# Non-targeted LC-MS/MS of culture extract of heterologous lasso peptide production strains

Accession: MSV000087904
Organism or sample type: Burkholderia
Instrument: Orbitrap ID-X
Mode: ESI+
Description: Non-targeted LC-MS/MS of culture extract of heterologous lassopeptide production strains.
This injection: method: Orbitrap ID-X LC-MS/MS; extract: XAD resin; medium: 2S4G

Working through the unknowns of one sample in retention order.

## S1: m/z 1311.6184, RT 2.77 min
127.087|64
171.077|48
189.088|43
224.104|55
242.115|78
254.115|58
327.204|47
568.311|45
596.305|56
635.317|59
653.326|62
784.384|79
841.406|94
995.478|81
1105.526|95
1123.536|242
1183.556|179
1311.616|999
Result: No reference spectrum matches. No confident formula.

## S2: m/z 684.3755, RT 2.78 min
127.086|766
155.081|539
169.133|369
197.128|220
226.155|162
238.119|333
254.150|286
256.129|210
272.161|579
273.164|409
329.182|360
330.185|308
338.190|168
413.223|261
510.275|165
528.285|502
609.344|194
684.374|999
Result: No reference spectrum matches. No confident formula. Precursor loses C2H5NO2 to 609.344.

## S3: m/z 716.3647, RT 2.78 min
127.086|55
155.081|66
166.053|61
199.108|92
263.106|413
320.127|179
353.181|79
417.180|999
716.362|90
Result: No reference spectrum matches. No confident formula.

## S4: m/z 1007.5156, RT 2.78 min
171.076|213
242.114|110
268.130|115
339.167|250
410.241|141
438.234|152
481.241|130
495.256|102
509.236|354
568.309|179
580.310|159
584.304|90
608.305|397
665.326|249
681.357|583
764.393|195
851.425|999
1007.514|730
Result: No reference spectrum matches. No confident formula. By mass alone: 171.076 C7H11N2O3+.

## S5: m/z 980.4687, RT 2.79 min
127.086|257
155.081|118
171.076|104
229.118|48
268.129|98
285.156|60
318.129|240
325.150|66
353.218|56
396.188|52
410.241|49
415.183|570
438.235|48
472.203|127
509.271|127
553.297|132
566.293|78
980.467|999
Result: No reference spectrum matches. No confident formula. By mass alone: 171.076 C7H11N2O3+.

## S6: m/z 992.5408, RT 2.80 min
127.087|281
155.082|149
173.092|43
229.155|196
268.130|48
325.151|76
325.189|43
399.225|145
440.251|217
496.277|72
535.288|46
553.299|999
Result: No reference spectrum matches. No confident formula.

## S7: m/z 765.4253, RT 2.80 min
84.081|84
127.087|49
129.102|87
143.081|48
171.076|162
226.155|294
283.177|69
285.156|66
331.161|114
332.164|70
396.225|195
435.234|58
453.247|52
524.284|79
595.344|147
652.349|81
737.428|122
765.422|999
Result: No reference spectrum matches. No confident formula. Precursor loses CO to 737.428. By mass alone: 171.076 C7H11N2O3+, 129.102 C6H13N2O+, 84.081 C5H10N+. Commonly read as 84.081 (lysine or pipecolate immonium), though other structures fit.

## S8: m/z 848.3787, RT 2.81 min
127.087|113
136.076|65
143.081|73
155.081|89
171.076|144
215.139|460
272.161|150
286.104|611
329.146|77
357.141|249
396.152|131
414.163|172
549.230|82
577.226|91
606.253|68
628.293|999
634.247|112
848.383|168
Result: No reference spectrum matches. No confident formula. By mass alone: 171.076 C7H11N2O3+, 143.081 C6H11N2O2+, 136.076 C8H10NO+.

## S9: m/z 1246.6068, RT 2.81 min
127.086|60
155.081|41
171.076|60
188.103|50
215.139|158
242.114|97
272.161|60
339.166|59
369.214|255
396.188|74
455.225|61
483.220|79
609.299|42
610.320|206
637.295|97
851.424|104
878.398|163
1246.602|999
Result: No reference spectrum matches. No confident formula. By mass alone: 171.076 C7H11N2O3+.

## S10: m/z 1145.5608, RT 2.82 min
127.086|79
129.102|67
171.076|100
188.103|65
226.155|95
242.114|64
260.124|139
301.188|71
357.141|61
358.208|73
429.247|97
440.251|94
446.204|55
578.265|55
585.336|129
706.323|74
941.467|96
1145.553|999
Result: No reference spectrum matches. No confident formula. By mass alone: 171.076 C7H11N2O3+, 129.102 C6H13N2O+.

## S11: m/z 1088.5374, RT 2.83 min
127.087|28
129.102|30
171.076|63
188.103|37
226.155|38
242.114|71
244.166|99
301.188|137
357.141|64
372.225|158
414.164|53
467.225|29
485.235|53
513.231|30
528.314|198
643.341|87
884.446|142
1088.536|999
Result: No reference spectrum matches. No confident formula. By mass alone: 171.076 C7H11N2O3+, 129.102 C6H13N2O+.

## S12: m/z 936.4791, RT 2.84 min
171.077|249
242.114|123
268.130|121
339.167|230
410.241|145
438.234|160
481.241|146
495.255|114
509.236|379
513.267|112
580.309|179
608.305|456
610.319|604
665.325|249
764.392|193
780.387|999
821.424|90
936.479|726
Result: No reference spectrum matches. No confident formula. By mass alone: 171.077 C7H11N2O3+.

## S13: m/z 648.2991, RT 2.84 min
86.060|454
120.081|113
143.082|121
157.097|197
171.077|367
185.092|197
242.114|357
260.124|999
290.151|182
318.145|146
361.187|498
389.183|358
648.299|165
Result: C29H42N7O10+; most likely C29H41N7O10 as [M+H]+. No structure assigned.

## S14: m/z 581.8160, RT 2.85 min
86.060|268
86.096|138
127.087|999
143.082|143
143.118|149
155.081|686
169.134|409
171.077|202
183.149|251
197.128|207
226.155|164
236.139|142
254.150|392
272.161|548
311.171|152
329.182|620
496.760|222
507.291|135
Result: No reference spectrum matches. No confident formula. By mass alone: 171.077 C7H11N2O3+, 169.134 C9H17N2O+, 86.060 C4H8NO+.

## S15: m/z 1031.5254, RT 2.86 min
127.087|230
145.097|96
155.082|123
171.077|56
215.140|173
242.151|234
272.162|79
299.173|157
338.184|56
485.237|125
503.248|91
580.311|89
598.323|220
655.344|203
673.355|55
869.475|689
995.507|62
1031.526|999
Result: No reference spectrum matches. No confident formula. By mass alone: 171.077 C7H11N2O3+, 145.097 C6H13N2O2+.

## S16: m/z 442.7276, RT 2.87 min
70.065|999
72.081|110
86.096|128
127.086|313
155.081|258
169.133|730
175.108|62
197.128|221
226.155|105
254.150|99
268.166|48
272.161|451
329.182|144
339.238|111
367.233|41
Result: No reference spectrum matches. No confident formula. By mass alone: 169.133 C9H17N2O+, 86.096 C5H12N+, 70.065 C4H8N+. Commonly read as 70.065 (proline immonium), though other structures fit.

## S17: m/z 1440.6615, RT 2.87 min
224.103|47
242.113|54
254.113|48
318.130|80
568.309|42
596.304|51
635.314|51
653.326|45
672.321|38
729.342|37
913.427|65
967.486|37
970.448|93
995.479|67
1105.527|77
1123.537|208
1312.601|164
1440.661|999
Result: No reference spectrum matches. No confident formula.

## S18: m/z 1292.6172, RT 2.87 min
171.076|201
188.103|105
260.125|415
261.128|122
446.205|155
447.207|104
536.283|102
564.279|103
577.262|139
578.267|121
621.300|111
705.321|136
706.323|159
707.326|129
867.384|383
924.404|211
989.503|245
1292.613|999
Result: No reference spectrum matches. No confident formula. By mass alone: 171.076 C7H11N2O3+.

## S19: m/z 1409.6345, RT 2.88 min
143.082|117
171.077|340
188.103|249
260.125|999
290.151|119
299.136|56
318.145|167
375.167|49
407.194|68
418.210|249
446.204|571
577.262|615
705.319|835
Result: The ion at 705.319 would be the monomer if this is a proton-bound dimer. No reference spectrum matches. No confident formula. By mass alone: 171.077 C7H11N2O3+, 143.082 C6H11N2O2+.

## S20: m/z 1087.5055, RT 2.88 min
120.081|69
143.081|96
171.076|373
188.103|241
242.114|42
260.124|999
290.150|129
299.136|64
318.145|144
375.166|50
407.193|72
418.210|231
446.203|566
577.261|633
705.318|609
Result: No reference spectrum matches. No confident formula. By mass alone: 171.076 C7H11N2O3+, 143.081 C6H11N2O2+, 120.081 C8H10N+.

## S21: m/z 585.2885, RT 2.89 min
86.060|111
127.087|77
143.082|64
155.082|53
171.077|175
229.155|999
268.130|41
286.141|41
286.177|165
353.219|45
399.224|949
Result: C25H41N6O10+; most likely C25H40N6O10 as [M+H]+. No structure assigned.

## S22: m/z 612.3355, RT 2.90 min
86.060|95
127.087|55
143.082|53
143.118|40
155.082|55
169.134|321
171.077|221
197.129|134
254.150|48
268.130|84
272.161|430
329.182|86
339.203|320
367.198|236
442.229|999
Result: Ion formula probably C27H46N7O9+.

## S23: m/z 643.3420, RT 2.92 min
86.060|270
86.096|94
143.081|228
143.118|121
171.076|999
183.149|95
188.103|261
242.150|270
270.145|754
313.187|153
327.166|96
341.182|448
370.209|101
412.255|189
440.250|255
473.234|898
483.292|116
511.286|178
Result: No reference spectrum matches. No confident formula. By mass alone: 171.076 C7H11N2O3+, 143.081 C6H11N2O2+, 86.060 C4H8NO+.

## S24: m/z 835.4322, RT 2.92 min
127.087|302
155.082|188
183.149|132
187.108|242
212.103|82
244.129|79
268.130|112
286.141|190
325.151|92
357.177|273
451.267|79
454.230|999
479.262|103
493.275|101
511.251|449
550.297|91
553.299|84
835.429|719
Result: Ion formula probably C37H59N10O12+.

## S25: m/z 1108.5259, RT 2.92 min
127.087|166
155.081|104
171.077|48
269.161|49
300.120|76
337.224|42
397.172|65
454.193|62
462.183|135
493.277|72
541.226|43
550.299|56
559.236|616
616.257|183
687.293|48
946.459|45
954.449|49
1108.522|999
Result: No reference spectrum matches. No confident formula. By mass alone: 171.077 C7H11N2O3+.
